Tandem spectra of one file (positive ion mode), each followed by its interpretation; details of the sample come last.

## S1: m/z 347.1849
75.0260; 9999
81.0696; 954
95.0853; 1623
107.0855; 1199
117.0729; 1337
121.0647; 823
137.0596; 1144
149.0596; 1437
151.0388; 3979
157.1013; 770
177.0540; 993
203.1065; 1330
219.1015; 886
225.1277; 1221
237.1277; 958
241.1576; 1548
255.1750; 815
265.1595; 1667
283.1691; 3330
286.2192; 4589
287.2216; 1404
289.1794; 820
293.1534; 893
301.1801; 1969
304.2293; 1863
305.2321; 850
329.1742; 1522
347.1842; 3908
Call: Ion formula C20H27O5+; adduct and structure open. RT 566 s.

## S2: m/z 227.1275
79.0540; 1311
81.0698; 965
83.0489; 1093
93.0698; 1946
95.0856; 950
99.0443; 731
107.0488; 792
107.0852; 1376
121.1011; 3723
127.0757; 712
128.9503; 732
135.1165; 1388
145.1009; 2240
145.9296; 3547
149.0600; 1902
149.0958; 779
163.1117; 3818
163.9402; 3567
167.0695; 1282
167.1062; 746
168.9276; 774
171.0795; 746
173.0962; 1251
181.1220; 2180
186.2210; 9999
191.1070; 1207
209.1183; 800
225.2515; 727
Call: Likely formula C12H18O4 ([M+H]+, ion C12H19O4+). RT 569 s.
Peaks: 79.0540 C6H7+; 81.0698 C6H9+; 83.0489 C5H7O+; 93.0698 C7H9+; 95.0856 C7H11+; 99.0443 C5H7O2+; 107.0488 C7H7O+; 107.0852 C8H11+; 121.1011 C9H13+; 127.0757 C7H11O2+; 135.1165 C10H15+ (loss of C2H4O4); 145.1009 C11H13+ (loss of CH6O4); 149.0600 C9H9O2+ (loss of C3H10O2); 149.0958 C10H13O+ (loss of C2H6O3); 163.1117 C11H15O+ (loss of CH2O2 + H2O); 167.0695 C9H11O3+ (loss of C3H8O); 167.1062 C10H15O2+ (loss of C2H4O2); 173.0962 C12H13O+ (loss of 3 H2O); 181.1220 C11H17O2+ (loss of CH2O2); 191.1070 C12H15O2+ (loss of 2 H2O)

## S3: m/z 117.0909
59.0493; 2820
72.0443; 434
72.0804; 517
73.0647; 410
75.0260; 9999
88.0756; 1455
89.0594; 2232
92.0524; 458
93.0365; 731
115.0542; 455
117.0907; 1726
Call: Ion formula probably C6H13O2+. Much of the strong signal is not assigned to this ion. RT 570 s.

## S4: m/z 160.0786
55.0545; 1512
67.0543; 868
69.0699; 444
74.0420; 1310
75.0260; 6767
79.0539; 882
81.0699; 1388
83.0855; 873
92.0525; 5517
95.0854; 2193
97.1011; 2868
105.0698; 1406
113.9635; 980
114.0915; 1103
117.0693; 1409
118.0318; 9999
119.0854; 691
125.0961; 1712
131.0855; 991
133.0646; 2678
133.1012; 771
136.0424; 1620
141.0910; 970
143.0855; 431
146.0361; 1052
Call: Ion formula probably C7H14NOS+. RT 571 s.
Peaks: 55.0545 C4H7+; 67.0543 C5H7+ (loss of C2H7NOS); 69.0699 C5H9+ (loss of C2H5NOS); 75.0260 C3H7S+ (loss of C4H7NO); 79.0539 C6H7+ (loss of CH7NOS); 81.0699 C6H9+ (loss of CH5NOS); 83.0855 C6H11+ (loss of CH3NOS); 92.0525 C3H10NS+ (loss of C4H4O); 95.0854 C7H11+ (loss of H3NOS); 97.1011 C7H13+ (loss of HNOS); 114.0915 C6H12NO+ (loss of CH2S); 118.0318 C4H8NOS+ (loss of C3H6)

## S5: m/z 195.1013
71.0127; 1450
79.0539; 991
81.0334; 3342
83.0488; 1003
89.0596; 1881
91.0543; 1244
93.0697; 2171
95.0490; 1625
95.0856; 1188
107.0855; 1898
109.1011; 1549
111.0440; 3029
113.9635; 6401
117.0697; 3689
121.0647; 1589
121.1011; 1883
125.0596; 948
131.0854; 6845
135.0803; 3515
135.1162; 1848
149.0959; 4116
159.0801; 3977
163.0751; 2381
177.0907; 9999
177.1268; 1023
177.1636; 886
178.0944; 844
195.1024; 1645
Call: Likely formula C11H14O3 ([M+H]+, ion C11H15O3+). RT 573 s.
Peaks: 71.0127 C3H3O2+; 79.0539 C6H7+; 81.0334 C5H5O+; 83.0488 C5H7O+; 91.0543 C7H7+; 93.0697 C7H9+; 95.0490 C6H7O+; 95.0856 C7H11+; 107.0855 C8H11+ (loss of C3H4O3); 109.1011 C8H13+ (loss of C3H2O3); 111.0440 C6H7O2+ (loss of C5H8O); 117.0697 C9H9+ (loss of C2H6O3); 121.0647 C8H9O+ (loss of C3H6O2); 121.1011 C9H13+ (loss of C2H2O3); 125.0596 C7H9O2+ (loss of C4H6O); 131.0854 C10H11+ (loss of CH2O2 + H2O); 135.0803 C9H11O+ (loss of C2H4O2); 149.0959 C10H13O+ (loss of CH2O2); 159.0801 C11H11O+ (loss of 2 H2O); 163.0751 C10H11O2+ (loss of CH4O); 177.0907 C11H13O2+ (loss of H2O); 195.1024 precursor

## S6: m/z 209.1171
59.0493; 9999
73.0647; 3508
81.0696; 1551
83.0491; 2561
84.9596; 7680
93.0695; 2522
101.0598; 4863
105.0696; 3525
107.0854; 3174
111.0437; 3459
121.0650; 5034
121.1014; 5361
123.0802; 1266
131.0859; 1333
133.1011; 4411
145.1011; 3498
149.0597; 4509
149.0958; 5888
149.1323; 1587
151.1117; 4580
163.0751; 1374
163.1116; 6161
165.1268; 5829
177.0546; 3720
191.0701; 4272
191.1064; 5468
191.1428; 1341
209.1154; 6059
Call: Mass differences fit H2O to 191.1064, CO2 to 165.1268, CH2O2 to 163.1116, C2H4O2 to 149.0958. Low-mass fragments fit 163.1116 C11H15O+, 151.1117 C10H15O+, 149.1323 C11H17+, 149.0958 C10H13O+, 145.1011 C11H13+, 133.1011 C10H13+, 131.0859 C10H11+, 123.0802 C8H11O+, 121.1014 C9H13+, 121.0650 C8H9O+, 111.0437 C6H7O2+, 107.0854 C8H11+, 105.0696 C8H9+, 101.0598 C5H9O2+, 93.0695 C7H9+, 83.0491 C5H7O+, 81.0696 C6H9+, 73.0647 C4H9O+, 59.0493 C3H7O+. No confident formula. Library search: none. RT 576 s.

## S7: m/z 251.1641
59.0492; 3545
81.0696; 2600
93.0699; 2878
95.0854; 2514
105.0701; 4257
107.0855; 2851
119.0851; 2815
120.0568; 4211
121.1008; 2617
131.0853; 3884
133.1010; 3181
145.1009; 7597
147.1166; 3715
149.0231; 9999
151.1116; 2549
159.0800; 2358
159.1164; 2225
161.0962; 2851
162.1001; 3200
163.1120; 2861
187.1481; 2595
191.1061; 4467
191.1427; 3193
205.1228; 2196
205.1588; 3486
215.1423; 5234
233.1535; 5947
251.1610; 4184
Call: Likely formula C15H22O3 ([M+H]+, ion C15H23O3+). RT 577 s.
Peaks: 59.0492 C3H7O+; 81.0696 C6H9+; 93.0699 C7H9+; 95.0854 C7H11+; 105.0701 C8H9+; 107.0855 C8H11+; 119.0851 C9H11+; 120.0568 C8H8O+•; 121.1008 C9H13+; 131.0853 C10H11+; 133.1010 C10H13+; 145.1009 C11H13+; 147.1166 C11H15+; 151.1116 C10H15O+; 159.1164 C12H15+ (loss of C3H8O3); 161.0962 C11H13O+ (loss of C4H10O2); 163.1120 C11H15O+ (loss of C4H8O2); 187.1481 C14H19+ (loss of CH2O2 + H2O); 191.1061 C12H15O2+ (loss of C3H8O); 191.1427 C13H19O+ (loss of C2H4O2); 205.1228 C13H17O2+ (loss of C2H6O); 205.1588 C14H21O+ (loss of CH2O2); 215.1423 C15H19O+ (loss of 2 H2O); 233.1535 C15H21O2+ (loss of H2O); 251.1610 precursor

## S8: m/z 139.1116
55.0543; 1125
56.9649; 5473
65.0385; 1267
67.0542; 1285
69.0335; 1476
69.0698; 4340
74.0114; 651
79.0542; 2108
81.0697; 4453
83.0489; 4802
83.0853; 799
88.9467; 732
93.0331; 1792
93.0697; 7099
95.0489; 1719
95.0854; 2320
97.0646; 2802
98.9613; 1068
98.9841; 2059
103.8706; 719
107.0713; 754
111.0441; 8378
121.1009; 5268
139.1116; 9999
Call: Ion formula C9H15O+; adduct and structure open. RT 578 s.
Peaks: 55.0543 C4H7+ (loss of C5H8O); 65.0385 C5H5+ (loss of C4H10O); 67.0542 C5H7+ (loss of C4H8O); 69.0335 C4H5O+ (loss of C5H10); 69.0698 C5H9+ (loss of C4H6O); 79.0542 C6H7+ (loss of C3H8O); 81.0697 C6H9+ (loss of C3H6O); 83.0489 C5H7O+ (loss of C4H8); 83.0853 C6H11+ (loss of C3H4O); 93.0697 C7H9+ (loss of C2H6O); 95.0489 C6H7O+ (loss of C3H8); 95.0854 C7H11+ (loss of C2H4O); 97.0646 C6H9O+ (loss of C3H6); 121.1009 C9H13+ (loss of H2O); 139.1116 precursor

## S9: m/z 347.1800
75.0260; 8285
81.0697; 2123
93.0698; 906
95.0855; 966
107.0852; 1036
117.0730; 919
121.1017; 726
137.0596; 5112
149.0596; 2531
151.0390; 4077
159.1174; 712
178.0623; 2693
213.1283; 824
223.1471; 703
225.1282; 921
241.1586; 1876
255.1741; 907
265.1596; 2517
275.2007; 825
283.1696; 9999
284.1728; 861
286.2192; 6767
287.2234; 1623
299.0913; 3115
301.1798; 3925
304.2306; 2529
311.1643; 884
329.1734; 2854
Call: Low-mass fragments fit 121.1017 C9H13+, 107.0852 C8H11+, 95.0855 C7H11+, 93.0698 C7H9+, 81.0697 C6H9+. No confident formula. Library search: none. RT 579 s.

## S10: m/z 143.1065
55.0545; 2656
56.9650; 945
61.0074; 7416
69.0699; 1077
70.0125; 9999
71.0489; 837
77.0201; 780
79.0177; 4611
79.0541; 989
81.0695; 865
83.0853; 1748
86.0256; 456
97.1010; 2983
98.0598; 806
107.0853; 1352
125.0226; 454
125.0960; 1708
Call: Likely formula C8H14O2 ([M+H]+, ion C8H15O2+). RT 580 s.

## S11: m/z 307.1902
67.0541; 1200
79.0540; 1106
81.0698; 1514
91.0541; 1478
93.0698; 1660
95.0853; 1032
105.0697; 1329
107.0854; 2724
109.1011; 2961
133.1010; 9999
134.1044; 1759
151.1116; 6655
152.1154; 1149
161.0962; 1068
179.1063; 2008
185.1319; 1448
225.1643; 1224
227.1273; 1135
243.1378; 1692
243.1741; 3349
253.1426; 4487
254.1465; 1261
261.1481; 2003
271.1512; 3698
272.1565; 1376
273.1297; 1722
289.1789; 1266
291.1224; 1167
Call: Likely formula C18H26O4 ([M+H]+, ion C18H27O4+). RT 581 s.
Peaks: 67.0541 C5H7+; 79.0540 C6H7+; 81.0698 C6H9+; 91.0541 C7H7+; 93.0698 C7H9+; 95.0853 C7H11+; 105.0697 C8H9+; 107.0854 C8H11+; 109.1011 C8H13+; 133.1010 C10H13+; 151.1116 C10H15O+; 161.0962 C11H13O+; 179.1063 C11H15O2+; 185.1319 C14H17+; 225.1643 C17H21+ (loss of CH6O4); 227.1273 C12H19O4+ (loss of C6H8); 243.1378 C16H19O2+ (loss of C2H8O2); 243.1741 C17H23O+ (loss of CH2O2 + H2O); 253.1426 C14H21O4+ (loss of C4H6); 261.1481 C16H21O3+ (loss of C2H6O); 289.1789 C18H25O3+ (loss of H2O)

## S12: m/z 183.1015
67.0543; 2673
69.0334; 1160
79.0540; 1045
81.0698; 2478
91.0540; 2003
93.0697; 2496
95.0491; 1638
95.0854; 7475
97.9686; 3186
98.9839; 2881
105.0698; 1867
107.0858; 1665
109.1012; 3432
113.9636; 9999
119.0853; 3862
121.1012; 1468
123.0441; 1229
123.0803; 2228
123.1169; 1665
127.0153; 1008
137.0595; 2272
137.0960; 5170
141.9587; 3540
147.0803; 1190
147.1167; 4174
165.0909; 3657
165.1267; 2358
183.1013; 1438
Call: Ion formula probably C10H15O3+. Another ion of the same compound would help confirm this. RT 583 s.
Peaks: 67.0543 C5H7+; 69.0334 C4H5O+; 79.0540 C6H7+; 81.0698 C6H9+; 91.0540 C7H7+ (loss of C3H8O3); 93.0697 C7H9+ (loss of C3H6O3); 95.0491 C6H7O+ (loss of C4H8O2); 95.0854 C7H11+ (loss of C3H4O3); 105.0698 C8H9+ (loss of C2H6O3); 107.0858 C8H11+ (loss of C2H4O3); 109.1012 C8H13+ (loss of C2H2O3); 119.0853 C9H11+ (loss of CH2O2 + H2O); 121.1012 C9H13+ (loss of CH2O3); 123.0441 C7H7O2+ (loss of C3H8O); 123.0803 C8H11O+ (loss of C2H4O2); 137.0595 C8H9O2+ (loss of C2H6O); 137.0960 C9H13O+ (loss of CH2O2); 147.0803 C10H11O+ (loss of 2 H2O); 165.0909 C10H13O2+ (loss of H2O); 183.1013 precursor

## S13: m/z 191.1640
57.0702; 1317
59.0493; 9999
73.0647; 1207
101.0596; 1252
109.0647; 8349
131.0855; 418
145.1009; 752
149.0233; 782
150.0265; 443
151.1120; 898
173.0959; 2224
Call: Likely formula C10H22O3 ([M+H]+, ion C10H23O3+). RT 584 s.
Candidates for C10H22O3 [M+H]+, with the chance of each: 3-(3-butoxypropoxy)propan-1-ol, CCCCOCCCOCCCO (in silico): 8%; CC(C)OCCCCOCCCO (in silico): 5%; none of these: 87%
Peaks: 57.0702 C4H9+; 59.0493 C3H7O+; 73.0647 C4H9O+; 101.0596 C5H9O2+ (loss of C5H14O)

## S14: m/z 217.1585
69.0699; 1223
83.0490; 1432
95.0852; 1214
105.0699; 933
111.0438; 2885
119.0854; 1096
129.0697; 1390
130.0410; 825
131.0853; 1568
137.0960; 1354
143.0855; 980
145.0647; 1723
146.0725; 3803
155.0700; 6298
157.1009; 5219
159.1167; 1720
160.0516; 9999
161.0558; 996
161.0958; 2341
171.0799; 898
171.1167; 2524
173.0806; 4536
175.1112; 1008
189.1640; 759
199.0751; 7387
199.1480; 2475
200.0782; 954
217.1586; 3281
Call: Ion formula probably C15H21O+. RT 585 s.

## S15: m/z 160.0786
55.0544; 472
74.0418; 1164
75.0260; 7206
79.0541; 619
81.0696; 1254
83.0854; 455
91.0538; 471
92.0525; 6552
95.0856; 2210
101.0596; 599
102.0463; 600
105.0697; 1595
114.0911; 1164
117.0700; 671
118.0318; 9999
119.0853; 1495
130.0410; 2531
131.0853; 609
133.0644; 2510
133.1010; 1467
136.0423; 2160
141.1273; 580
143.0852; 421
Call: Ion formula probably C7H14NOS+. RT 585 s.
Peaks: 55.0544 C4H7+; 75.0260 C3H7S+ (loss of C4H7NO); 79.0541 C6H7+ (loss of CH7NOS); 81.0696 C6H9+ (loss of CH5NOS); 83.0854 C6H11+ (loss of CH3NOS); 91.0538 C7H7+ (loss of H7NOS); 92.0525 C3H10NS+ (loss of C4H4O); 95.0856 C7H11+ (loss of H3NOS); 114.0911 C6H12NO+ (loss of CH2S); 118.0318 C4H8NOS+ (loss of C3H6)

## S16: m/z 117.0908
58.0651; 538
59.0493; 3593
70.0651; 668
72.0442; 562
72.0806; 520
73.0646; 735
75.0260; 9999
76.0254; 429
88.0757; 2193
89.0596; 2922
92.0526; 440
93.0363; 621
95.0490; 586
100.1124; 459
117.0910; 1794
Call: Ion formula probably C6H13O2+. RT 591 s.

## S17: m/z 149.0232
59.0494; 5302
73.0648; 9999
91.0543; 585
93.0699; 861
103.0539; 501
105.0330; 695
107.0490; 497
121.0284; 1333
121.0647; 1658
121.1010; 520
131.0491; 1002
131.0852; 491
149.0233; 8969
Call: Ion formula probably C8H5O3+. This spectrum alone may not be enough to confirm it. Much of the strong signal is not assigned to this ion. RT 593 s.

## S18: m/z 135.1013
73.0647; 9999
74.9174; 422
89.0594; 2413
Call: [M+H]+ of C6H14O3, probably 2-(2-Ethoxyethoxy)ethanol, CCOCCOCCO. Likely class: Organooxygen compounds. RT 593 s.
Candidates for C6H14O3 [M+H]+, with the chance of each: 2-(2-Ethoxyethoxy)ethanol, CCOCCOCCO: 80%; none of these: 20%
Peaks: 73.0647 C4H9O+ from *CCOCC; 89.0594 C4H9O2+ (loss of C2H6O)

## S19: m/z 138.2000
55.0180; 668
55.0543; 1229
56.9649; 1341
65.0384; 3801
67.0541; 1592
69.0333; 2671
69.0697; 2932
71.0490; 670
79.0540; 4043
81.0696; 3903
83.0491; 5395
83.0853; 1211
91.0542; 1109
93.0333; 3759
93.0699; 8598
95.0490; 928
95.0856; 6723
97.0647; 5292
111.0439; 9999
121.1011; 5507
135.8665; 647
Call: No confident formula. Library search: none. RT 596 s.

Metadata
Organisms in the study include: Bacteria, Fungi
MS platform: Q Exactive Plus
Material: wood shavings extract
Method: reverse phase LC-MS/MS, Q Exactive Plus
Extract: 50% methanol soak
Data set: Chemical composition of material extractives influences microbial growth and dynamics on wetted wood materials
Keywords: metabolomics, built environment, wood
